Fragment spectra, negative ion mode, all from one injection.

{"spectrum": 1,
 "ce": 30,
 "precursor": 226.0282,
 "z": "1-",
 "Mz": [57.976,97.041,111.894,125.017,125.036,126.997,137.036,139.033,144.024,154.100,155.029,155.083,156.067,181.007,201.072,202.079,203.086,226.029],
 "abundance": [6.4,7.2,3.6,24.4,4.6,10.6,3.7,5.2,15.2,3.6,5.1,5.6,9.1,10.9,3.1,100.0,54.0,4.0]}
Likely formula C10H10ClNO3 ([M-H]-, ion C10H9ClNO3-). Much of the strong signal is not assigned to this ion. Observed at 134 s.

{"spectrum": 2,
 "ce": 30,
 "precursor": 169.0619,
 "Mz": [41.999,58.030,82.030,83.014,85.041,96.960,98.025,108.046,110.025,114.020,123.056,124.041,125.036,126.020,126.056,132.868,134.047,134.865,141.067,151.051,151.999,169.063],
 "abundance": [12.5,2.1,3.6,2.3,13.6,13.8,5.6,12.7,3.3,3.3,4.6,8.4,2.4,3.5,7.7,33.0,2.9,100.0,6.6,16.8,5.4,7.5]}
Ion formula probably C7H9N2O3-. Much of the strong signal is not assigned to this ion. The spectrum may be mixed. Observed at 135 s.

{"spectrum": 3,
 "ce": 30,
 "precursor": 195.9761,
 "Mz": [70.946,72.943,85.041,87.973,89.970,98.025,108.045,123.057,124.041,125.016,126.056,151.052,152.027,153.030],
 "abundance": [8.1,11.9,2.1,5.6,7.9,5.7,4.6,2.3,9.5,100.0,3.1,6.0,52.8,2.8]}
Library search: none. Formula: undetermined. The spectrum may be mixed. Observed at 136 s.

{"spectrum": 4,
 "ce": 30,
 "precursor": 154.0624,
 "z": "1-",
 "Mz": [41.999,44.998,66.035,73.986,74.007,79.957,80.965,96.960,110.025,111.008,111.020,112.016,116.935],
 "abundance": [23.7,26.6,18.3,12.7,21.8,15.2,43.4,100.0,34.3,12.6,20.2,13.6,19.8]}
Ion formula probably C6H8N3O2-. Much of the strong signal is not assigned to this ion. The spectrum may be mixed. Observed at 136 s.

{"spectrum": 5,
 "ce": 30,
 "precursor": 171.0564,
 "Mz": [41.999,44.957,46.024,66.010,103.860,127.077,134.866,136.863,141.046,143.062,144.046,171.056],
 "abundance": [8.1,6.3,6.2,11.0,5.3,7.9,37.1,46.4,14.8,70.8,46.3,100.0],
 "assignment": ["CNO-","","","","","","","","C9H5N2-","C9H7N2-","C9H6NO-","C10H7N2O- precursor"]}
Likely formula C10H8N2O ([M-H]-, ion C10H7N2O-). Confidence 0.79. The spectrum may be mixed. Observed at 137 s.

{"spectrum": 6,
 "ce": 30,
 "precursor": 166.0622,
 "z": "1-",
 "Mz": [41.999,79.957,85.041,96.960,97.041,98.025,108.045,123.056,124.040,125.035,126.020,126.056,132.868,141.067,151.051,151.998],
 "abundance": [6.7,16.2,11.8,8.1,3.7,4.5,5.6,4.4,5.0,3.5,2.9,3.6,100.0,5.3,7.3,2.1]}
Ion formula C7H8N3O2-; adduct and structure open. This scan alone may not settle the call. Much of the strong signal is not assigned to this ion. Observed at 137 s.

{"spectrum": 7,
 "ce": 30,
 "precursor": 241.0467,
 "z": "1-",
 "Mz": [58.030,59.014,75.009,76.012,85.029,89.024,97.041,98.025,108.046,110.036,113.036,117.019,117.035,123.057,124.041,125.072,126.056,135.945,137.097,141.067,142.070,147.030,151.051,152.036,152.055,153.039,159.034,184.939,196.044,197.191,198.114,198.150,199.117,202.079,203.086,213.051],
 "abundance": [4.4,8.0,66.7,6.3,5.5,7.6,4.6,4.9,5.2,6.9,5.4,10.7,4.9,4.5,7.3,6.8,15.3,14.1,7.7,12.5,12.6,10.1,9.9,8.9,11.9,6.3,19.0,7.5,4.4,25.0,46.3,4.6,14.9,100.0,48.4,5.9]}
Ion formula C9H9N2O6-; adduct and structure open. This scan alone may not settle the call. Much of the strong signal is not assigned to this ion. Observed at 136 s.

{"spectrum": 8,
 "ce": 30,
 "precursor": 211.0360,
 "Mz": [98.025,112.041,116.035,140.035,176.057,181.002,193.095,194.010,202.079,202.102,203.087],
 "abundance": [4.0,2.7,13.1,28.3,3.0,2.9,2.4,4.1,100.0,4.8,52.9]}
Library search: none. Formula: undetermined. Small ions: 140.035 C6H6NO3-, 116.035 C4H6NO3-. The spectrum may be mixed. Observed at 136 s.

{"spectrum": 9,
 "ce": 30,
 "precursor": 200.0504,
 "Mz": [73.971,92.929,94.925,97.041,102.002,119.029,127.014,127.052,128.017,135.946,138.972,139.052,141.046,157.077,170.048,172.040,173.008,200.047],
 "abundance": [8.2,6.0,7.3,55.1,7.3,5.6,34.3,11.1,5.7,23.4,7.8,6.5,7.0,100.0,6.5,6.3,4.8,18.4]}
Ion formula probably C7H10N3O2S-. Much of the strong signal is not assigned to this ion. Observed at 135 s.

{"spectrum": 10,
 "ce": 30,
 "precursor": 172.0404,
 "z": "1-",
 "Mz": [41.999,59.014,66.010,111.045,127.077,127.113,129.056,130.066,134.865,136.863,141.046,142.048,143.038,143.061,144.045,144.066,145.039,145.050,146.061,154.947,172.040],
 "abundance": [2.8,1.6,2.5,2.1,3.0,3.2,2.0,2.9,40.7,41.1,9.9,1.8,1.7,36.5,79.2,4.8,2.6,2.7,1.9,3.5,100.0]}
Likely formula C10H7NO2 ([M-H]-, ion C10H6NO2-). Observed at 135 s.

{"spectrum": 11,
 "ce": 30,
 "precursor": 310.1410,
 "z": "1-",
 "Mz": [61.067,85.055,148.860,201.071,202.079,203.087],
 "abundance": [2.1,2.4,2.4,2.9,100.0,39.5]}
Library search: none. Formula candidates: C20H18F2N- (75% of fragment height). Observed at 135 s.

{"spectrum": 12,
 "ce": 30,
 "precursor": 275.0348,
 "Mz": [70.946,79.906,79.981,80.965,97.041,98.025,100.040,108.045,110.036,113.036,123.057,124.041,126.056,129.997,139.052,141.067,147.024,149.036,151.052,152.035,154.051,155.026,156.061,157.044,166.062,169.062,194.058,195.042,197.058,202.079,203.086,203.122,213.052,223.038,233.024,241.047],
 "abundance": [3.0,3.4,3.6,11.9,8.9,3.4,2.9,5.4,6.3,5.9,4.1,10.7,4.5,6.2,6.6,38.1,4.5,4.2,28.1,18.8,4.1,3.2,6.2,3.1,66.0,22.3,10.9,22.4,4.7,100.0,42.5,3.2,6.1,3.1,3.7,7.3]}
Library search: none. Formula: undetermined. Small ions: 141.067 C6H9N2O2-, 124.041 C6H6NO2-, 113.036 C4H5N2O2-, 108.045 C6H6NO-, 97.041 C4H5N2O-. Observed at 137 s.

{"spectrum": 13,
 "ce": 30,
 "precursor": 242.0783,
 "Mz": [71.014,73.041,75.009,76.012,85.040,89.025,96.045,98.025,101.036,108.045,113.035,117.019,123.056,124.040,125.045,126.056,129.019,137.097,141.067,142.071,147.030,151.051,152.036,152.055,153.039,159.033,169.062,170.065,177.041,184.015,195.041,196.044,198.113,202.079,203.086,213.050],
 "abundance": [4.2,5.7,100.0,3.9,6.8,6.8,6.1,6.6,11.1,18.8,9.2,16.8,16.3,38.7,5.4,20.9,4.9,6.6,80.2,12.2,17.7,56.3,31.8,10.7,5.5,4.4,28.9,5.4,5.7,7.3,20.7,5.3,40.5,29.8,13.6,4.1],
 "assignment": ["C3H3O2-","C2H5N2O-","C2H3O3-","","C3H5N2O-","C3H5O3-","C5H6NO-","C4H4NO2-","C3H5N2O2-","C6H6NO-","C4H5N2O2-","C4H5O4-","C6H7N2O-","C6H6NO2-","","C6H8NO2-","C5H5O4-","","C6H9N2O2-","","C5H7O5-","C7H7N2O2-","C7H6NO3-","","","","C7H9N2O3-","","","","C8H7N2O4-","","","","",""]}
Ion formula probably C9H12N3O5-. Confidence 0.77. The spectrum may be mixed. Observed at 136 s.

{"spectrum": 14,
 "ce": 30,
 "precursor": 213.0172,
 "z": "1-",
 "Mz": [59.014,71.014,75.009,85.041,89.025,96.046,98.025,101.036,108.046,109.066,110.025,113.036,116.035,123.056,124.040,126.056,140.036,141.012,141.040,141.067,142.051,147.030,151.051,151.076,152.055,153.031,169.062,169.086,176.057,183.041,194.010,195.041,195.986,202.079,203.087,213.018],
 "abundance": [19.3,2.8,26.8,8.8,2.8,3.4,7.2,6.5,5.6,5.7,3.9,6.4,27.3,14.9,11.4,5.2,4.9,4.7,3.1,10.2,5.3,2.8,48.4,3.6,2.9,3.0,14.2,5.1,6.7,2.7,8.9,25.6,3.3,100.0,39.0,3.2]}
Ion formula C6H10ClO6-; adduct and structure open. Another ion of the same compound would help confirm this. Much of the strong signal is not assigned to this ion. Observed at 135 s.

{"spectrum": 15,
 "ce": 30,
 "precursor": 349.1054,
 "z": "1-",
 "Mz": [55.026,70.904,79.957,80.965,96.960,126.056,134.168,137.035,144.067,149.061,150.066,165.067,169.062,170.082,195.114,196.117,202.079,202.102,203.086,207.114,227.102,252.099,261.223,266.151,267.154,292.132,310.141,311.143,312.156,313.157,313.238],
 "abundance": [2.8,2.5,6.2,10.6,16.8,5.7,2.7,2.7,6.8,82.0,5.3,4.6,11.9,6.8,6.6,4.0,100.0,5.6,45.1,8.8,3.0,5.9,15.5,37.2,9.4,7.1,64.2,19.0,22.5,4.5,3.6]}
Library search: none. Formula: undetermined. Small ions: 170.082 C8H12NO3-, 169.062 C7H9N2O3-, 126.056 C6H8NO2-. Observed at 137 s.

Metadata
Acquired on: Thermo Orbitrap Exploris 120
Study design: Untargeted metabolomics of wild-type and CRISPR TIGAR-knockout HT-29 Cl.16E goblet-like colon cells grown in bicarbonate-free DMEM with dialyzed serum. The design compares knockout with wild type, three biological replicates each, to see effects on the pentose phosphate pathway.
Preparation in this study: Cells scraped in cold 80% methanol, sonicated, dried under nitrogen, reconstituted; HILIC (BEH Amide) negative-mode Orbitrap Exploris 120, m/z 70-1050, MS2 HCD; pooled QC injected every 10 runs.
Sample: run type: pooled QC; chromatography: HILIC; ACQUITY UPLC BEH Amide (150 x 2.1 mm, 1.7 μm); material: Tumor cells
Data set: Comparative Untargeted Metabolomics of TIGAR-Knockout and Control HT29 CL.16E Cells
